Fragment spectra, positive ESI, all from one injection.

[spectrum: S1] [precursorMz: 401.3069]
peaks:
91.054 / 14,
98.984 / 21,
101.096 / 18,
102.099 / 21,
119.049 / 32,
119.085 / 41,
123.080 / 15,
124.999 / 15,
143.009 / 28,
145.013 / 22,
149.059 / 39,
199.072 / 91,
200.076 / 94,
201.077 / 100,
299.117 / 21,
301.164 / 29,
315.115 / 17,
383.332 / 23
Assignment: Low-mass fragments fit 123.080 C8H11O+, 119.085 C9H11+, 101.096 C6H13O+, 91.054 C7H7+. No confident formula. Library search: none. Retention time: 13.0 min.

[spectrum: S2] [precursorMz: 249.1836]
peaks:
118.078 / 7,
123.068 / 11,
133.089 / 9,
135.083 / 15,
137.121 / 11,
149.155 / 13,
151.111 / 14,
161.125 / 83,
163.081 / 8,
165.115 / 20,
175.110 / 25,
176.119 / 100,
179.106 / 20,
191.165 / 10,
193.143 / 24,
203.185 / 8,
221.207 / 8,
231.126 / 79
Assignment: Ion formula probably C16H25O2+. Some main peaks are unassigned, so the spectrum may be mixed. Retention time: 13.2 min.

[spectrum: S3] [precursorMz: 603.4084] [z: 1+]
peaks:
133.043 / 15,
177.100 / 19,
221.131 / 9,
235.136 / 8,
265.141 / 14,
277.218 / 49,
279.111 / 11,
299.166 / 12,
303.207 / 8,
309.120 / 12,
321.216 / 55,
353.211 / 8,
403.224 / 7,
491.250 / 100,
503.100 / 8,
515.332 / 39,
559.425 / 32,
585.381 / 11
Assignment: Ion formula C32H59O10+; adduct and structure open. A better scan would help confirm this. Some main peaks are unassigned, so the spectrum may be mixed. Retention time: 13.2 min.

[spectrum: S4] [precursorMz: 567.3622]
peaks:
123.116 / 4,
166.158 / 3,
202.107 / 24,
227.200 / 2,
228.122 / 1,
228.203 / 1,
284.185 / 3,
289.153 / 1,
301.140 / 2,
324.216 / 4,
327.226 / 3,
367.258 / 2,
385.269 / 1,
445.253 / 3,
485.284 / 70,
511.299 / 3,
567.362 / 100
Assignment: C30H51N2O8+; most likely C30H50N2O8 as [M+H]+. No structure assigned. Estimated probability 0.74. Retention time: 13.6 min.
Peak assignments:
  567.362 = C30H51N2O8+ precursor
  511.299 = C26H43N2O8+ (C4H8 lost)
  485.284 = C24H41N2O8+ (C6H10 lost)
  327.226 = C17H31N2O4+
  324.216 = C18H30NO4+
  284.185 = C15H26NO4+
  202.107 = C9H16NO4+
  123.116 = C9H15+

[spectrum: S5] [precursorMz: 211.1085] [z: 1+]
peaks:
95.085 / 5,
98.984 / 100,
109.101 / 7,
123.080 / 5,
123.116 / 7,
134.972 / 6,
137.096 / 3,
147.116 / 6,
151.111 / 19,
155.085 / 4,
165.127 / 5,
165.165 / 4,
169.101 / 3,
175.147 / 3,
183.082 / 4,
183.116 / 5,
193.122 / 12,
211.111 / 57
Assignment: Low-mass fragments fit 147.116 C11H15+, 123.116 C9H15+, 123.080 C8H11O+, 109.101 C8H13+. Ranked ion formulas (unconfirmed): C8H20O4P+, score 0.20; C13H16NaO+, score 0.10. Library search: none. Retention time: 13.6 min.

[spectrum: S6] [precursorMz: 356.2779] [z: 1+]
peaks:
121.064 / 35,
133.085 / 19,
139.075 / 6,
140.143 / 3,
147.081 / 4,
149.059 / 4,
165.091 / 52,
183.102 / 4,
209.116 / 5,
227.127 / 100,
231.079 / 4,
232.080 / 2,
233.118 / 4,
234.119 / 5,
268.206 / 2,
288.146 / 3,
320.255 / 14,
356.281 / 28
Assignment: [M+NH4]+ of C20H34O4; best candidate, uncertain: CC(C)(C)CC(C)(C)c1ccc(OCCOCCOCCO)cc1. Class: Benzene and substituted derivatives. Estimated probability 0.52. Retention time: 13.7 min.
Peak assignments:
  356.281 = C20H38NO4+ precursor
  227.127 = C12H19O4+
  165.091 = C10H13O2+
  147.081 = C10H11O+
  139.075 = C8H11O2+
  121.064 = C8H9O+
Candidates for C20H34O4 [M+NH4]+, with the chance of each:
  CC(C)(C)CC(C)(C)c1ccc(OCCOCCOCCO)cc1: 0.52
  CCCCCC(C)(C)c1ccc(OCCOCCOCCO)cc1: 0.06
  not listed: 0.42

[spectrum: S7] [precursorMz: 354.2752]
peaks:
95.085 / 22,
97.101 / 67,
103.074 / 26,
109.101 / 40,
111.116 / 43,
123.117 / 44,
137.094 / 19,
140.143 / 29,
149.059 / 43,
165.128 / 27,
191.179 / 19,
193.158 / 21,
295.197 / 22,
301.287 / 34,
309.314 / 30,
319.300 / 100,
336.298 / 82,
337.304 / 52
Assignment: Low-mass fragments fit 165.128 C11H17O+, 140.143 C9H18N+, 123.117 C9H15+, 111.116 C8H15+, 109.101 C8H13+, 97.101 C7H13+, 95.085 C7H11+. No confident formula. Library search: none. Retention time: 13.7 min.

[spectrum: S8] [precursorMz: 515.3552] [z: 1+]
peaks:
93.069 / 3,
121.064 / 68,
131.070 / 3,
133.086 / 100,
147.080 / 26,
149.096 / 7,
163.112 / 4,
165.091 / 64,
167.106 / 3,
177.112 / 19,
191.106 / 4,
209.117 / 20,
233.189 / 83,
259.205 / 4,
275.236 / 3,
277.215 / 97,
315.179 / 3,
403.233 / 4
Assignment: [M+H]+ of C28H50O8; best candidate, uncertain: CC(C)(C)CC(C)(C)c1ccc(OCCOCCOCCOCCOCCOCCOCCO)cc1. Class: Benzene and substituted derivatives. Estimated probability 0.67. Retention time: 13.8 min.
Peak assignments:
  277.215 = C18H29O2+
  259.205 = C18H27O+
  233.189 = C16H25O+
  209.117 = C12H17O3+
  165.091 = C10H13O2+
  149.096 = C10H13O+
  147.080 = C10H11O+
  121.064 = C8H9O+
Candidates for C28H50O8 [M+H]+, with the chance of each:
  CC(C)(C)CC(C)(C)c1ccc(OCCOCCOCCOCCOCCOCCOCCO)cc1: 0.67
  CCCCCCCCc1ccc(OCCOCCOCCOCCOCCOCCOCCO)cc1: 0.03
  not listed: 0.30

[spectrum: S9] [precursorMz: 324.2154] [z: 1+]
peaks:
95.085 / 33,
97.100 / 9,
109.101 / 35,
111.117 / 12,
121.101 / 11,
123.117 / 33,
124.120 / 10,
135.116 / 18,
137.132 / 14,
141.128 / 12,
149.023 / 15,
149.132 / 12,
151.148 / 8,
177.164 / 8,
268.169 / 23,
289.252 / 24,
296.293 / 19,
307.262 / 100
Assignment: Ion formula probably C18H30NO4+. Estimated probability 0.77. Retention time: 13.9 min.
Peak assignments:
  151.148 = C11H19+
  149.132 = C11H17+
  149.023 = C8H5O3+
  141.128 = C9H17O+
  137.132 = C10H17+
  135.116 = C10H15+
  123.117 = C9H15+
  121.101 = C9H13+
  111.117 = C8H15+
  109.101 = C8H13+
  97.100 = C7H13+
  95.085 = C7H11+

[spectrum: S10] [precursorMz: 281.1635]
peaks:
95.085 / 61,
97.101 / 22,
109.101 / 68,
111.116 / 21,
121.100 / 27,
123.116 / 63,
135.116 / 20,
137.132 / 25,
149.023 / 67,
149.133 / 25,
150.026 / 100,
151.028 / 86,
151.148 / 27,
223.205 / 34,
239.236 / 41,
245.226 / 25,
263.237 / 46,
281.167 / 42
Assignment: Low-mass fragments fit 151.148 C11H19+, 149.133 C11H17+, 137.132 C10H17+, 135.116 C10H15+, 123.116 C9H15+, 121.100 C9H13+, 111.116 C8H15+, 109.101 C8H13+, 97.101 C7H13+, 95.085 C7H11+. No confident formula. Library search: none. Retention time: 13.9 min.

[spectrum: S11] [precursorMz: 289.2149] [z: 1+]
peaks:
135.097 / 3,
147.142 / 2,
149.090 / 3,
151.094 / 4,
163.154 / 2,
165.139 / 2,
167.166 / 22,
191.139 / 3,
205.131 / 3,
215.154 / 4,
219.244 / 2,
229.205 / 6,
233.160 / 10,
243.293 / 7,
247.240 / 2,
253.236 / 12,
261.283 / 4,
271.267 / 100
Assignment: Ion formula C19H29O2+; adduct and structure open. A better scan would help confirm this. Some main peaks are unassigned, so the spectrum may be mixed. Retention time: 13.9 min.

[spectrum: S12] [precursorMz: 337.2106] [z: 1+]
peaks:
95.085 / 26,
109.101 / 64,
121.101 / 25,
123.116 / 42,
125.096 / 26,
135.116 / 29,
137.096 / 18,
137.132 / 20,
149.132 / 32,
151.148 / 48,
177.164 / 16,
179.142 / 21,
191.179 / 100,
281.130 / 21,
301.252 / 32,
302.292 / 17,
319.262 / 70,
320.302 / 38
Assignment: Low-mass fragments fit 151.148 C11H19+, 149.132 C11H17+, 137.132 C10H17+, 137.096 C9H13O+, 135.116 C10H15+, 125.096 C8H13O+, 123.116 C9H15+, 121.101 C9H13+, 109.101 C8H13+, 95.085 C7H11+. No confident formula. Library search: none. Retention time: 14.0 min.

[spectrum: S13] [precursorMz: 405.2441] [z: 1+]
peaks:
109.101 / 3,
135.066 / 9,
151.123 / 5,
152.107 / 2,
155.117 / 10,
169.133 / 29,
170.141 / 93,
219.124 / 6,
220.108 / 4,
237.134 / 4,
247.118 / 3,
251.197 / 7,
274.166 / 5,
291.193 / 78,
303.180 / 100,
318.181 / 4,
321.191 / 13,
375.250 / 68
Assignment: Low-mass fragments fit 169.133 C9H17N2O+, 155.117 C8H15N2O+, 135.066 C6H7N4+. No confident formula. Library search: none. Retention time: 14.0 min.

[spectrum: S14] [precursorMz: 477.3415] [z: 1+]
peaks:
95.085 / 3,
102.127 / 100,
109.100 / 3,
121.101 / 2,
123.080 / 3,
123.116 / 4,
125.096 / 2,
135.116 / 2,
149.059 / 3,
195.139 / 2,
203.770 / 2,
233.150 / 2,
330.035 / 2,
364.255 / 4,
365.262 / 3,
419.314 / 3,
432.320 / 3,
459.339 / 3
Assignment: Low-mass fragments fit 102.127 C6H16N+. Ranked ion formulas (unconfirmed): C26H45N4O4+, score 0.13. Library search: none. Retention time: 14.1 min.

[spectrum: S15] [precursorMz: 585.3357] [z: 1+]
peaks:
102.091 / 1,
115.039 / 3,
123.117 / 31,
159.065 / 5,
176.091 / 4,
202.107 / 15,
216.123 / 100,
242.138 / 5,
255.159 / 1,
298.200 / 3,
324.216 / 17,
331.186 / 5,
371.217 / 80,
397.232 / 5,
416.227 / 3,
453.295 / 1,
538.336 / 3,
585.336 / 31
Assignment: Low-mass fragments fit 159.065 C7H11O4+, 123.117 C9H15+. Ranked ion formulas (unconfirmed): C29H49N2O10+, score 0.46. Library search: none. Retention time: 14.3 min.

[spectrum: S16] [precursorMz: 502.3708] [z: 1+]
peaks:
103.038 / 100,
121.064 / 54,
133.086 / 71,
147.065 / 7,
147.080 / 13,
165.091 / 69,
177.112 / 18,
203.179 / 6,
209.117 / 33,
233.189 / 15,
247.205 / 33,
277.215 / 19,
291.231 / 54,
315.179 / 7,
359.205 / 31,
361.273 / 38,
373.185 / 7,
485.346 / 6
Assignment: [M+NH4]+ of C27H48O7; a weak lead is CCCCCCCCCc1ccc(OCCOCCOCCOCCOCCOCCO)cc1 or something close to it. Estimated probability 0.51. Retention time: 14.3 min.
Peak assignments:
  485.346 = C27H49O7+ (NH3 lost)
  359.205 = C18H31O7+
  315.179 = C16H27O6+
  247.205 = C17H27O+
  233.189 = C16H25O+
  209.117 = C12H17O3+
  203.179 = C15H23+
  165.091 = C10H13O2+
  147.080 = C10H11O+
  147.065 = C6H11O4+
  121.064 = C8H9O+
  103.038 = C4H7O3+
Candidates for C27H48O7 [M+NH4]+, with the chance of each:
  CCCCCCCCCc1ccc(OCCOCCOCCOCCOCCOCCO)cc1: 0.21
  CCCCCCC(C)(C)c1ccc(OCCOCCOCCOCCOCCOCCO)cc1: 0.09
  not listed: 0.70

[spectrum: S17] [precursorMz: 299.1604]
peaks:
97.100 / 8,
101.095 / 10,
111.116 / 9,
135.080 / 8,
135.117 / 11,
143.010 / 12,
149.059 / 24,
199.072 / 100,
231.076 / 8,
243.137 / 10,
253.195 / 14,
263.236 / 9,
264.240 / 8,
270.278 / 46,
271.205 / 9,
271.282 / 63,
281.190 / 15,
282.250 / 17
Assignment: Ion formula C12H28O6P+; adduct and structure open. A better scan would help confirm this. Retention time: 14.4 min.

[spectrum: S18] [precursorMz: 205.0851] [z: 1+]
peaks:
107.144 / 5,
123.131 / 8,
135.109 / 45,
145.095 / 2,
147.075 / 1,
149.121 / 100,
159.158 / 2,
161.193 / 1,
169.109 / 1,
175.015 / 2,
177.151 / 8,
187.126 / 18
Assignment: Ion formula probably C12H13O3+. A better scan would help confirm this. Some main peaks are unassigned, so the spectrum may be mixed. Retention time: 14.4 min.

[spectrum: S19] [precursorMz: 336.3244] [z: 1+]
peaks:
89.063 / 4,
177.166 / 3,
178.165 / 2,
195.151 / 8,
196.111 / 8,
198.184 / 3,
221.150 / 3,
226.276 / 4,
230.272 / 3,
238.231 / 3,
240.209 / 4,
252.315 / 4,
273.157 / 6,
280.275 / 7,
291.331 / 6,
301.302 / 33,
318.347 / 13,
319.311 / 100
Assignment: Ion formula probably C22H42NO+. A better scan would help confirm this. Some main peaks are unassigned, so the spectrum may be mixed. Retention time: 14.6 min.

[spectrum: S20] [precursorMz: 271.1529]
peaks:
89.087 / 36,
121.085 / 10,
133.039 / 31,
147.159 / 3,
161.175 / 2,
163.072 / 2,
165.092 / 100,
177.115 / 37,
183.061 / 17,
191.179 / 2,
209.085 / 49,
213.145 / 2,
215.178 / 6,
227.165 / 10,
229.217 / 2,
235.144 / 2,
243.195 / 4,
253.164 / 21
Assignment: Ion formula C14H23O5+; adduct and structure open. A better scan would help confirm this. Some main peaks are unassigned, so the spectrum may be mixed. Retention time: 14.6 min.

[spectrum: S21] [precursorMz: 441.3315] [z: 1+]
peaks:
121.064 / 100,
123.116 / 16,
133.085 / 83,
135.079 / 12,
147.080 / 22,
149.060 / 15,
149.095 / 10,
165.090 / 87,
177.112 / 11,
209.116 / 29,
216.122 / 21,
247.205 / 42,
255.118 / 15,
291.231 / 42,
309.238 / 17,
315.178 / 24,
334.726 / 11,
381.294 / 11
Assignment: Low-mass fragments fit 133.085 C6H13O3+, 123.116 C9H15+, 121.064 C8H9O+. Commonly read as 133.085 (polyethylene glycol unit), though other structures fit. Ranked ion formulas (unconfirmed): C24H45N2O5+, score 0.09. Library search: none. Retention time: 14.6 min.

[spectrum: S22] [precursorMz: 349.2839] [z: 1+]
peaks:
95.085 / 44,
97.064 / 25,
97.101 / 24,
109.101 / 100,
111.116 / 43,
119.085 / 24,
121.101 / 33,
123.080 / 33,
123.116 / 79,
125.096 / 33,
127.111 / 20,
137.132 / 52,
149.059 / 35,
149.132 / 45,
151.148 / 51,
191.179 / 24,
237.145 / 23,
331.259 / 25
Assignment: Low-mass fragments fit 151.148 C11H19+, 149.132 C11H17+, 137.132 C10H17+, 127.111 C8H15O+, 125.096 C8H13O+, 123.116 C9H15+, 123.080 C8H11O+, 121.101 C9H13+, 119.085 C9H11+, 111.116 C8H15+, 109.101 C8H13+, 97.101 C7H13+, 97.064 C6H9O+, 95.085 C7H11+. Ranked ion formulas (unconfirmed): C21H37N2O2+, score 0.39. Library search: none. Retention time: 14.7 min.

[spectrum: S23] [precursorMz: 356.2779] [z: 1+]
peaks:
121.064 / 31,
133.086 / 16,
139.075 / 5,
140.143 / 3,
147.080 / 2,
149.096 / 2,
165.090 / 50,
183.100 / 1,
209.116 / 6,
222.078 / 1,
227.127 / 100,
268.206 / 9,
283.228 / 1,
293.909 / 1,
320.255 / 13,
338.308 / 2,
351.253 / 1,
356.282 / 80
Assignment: Ranked ion formulas (unconfirmed): C20H38NO4+, score 0.87. If C20H38NO4+: peaks explained: 268.206 C19H26N+, 227.127 C12H19O4+, 165.090 C10H13O2+, 139.075 C8H11O2+, 121.064 C8H9O+. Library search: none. Retention time: 14.7 min.

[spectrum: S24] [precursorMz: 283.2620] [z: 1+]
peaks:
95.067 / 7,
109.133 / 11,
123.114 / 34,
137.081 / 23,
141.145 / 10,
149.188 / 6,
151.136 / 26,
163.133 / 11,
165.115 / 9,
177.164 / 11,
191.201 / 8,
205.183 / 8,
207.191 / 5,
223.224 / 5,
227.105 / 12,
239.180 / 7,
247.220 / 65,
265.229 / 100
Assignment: Ion formula probably C18H35O2+. Some main peaks are unassigned, so the spectrum may be mixed. Retention time: 15.2 min.

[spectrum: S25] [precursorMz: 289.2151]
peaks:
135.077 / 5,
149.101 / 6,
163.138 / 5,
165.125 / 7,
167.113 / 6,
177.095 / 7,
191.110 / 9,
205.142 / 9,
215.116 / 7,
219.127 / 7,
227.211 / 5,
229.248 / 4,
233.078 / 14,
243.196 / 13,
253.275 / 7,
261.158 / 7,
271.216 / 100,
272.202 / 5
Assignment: Ion formula C19H29O2+; adduct and structure open. A better scan would help confirm this. Some main peaks are unassigned, so the spectrum may be mixed. Retention time: 15.2 min.

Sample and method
Source: Homo sapiens
Mass spectrometer: LTQ Orbitrap Velos
Study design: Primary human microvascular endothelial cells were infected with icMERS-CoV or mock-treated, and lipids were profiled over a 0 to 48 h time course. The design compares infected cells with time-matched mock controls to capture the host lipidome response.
Sample metadata: treatment: icMERS-CoV infection; time: 24 h; material: primary human microvascular endothelial cells; extract: MPLEx chloroform phase (lipids); method: lipidomics, positive mode, HSS T3 column, LTQ Orbitrap Velos
Project: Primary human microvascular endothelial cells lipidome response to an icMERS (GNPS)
Tags: omics, lipidomics, MERS-CoV
